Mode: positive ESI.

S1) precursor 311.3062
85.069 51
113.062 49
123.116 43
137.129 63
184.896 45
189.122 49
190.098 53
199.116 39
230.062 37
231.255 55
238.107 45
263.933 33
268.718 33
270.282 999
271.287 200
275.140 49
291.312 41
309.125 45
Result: Tentative composition C19H39N2O+. Retention 453 s.

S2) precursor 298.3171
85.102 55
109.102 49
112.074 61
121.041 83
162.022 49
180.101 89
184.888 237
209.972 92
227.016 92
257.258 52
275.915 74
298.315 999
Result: Low-mass fragments fit 85.102 C6H13+. Retention 487 s.

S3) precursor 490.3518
90.968 81
137.111 87
156.032 87
167.107 64 C10H15O2+
184.896 87
218.924 64
249.071 417
296.914 109
305.134 322
336.984 70
361.198 999 C21H29O5+
362.205 168
363.004 73
417.261 470 C25H37O5+
435.813 78
473.328 728 C29H45O5+
474.327 386
475.426 109
Result: Tentative composition C29H48NO5+. Another ion of the same compound would help confirm this. Retention 495 s.

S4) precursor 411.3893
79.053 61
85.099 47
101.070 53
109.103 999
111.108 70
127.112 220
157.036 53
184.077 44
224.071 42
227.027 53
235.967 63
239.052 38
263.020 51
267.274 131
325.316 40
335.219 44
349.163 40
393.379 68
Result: Low-mass fragments fit 127.112 C8H15O+, 101.070 C4H9N2O+. Retention 495 s.

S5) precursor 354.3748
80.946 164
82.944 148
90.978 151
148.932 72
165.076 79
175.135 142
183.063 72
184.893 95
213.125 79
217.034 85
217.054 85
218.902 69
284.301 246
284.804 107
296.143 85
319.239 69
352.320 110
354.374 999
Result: Tentative composition C23H48NO+. This scan alone may not settle the call. Retention 514 s.

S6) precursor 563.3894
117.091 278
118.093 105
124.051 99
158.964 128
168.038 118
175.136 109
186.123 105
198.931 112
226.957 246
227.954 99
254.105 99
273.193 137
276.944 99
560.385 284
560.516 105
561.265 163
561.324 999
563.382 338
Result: No confident match or formula. Retention 521 s.

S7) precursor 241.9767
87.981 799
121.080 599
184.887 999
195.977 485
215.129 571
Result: Tentative composition C10H6KNO2P+. Retention 554 s.

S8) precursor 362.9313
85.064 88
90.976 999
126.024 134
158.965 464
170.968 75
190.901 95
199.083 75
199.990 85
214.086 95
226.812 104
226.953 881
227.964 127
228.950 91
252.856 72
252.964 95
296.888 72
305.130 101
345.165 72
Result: Reads as inorganic or metal-containing ion. Retention 580 s.

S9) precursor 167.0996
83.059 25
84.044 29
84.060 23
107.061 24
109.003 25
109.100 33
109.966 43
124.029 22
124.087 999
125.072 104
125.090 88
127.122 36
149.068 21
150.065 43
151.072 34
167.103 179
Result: Tentative composition C8H12N3O+. What was isolated is the M+1 isotope of that ion. Retention 591 s.

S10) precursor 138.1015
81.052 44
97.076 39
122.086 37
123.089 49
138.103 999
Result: Tentative composition C7H12N3+. This scan alone may not settle the call. Retention 597 s.

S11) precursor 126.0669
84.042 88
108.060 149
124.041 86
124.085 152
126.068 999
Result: Tentative composition C5H8N3O+. Retention 627 s.

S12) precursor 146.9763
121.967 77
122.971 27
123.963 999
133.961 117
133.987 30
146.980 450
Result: Reads as inorganic or metal-containing ion. Retention 630 s.

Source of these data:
Organism or sample type: Homo sapiens
Instrument: impact
Study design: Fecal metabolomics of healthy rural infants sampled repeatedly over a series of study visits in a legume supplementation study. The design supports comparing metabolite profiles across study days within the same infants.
Sample: clinical group: healthy; extract: ethanol-water (9:1); time: day 0; method: C18 reverse phase, ESI positive, Maxis Impact HD; material: feces
Study: Malawi Legume Study
Tags: Stool, metabolomics
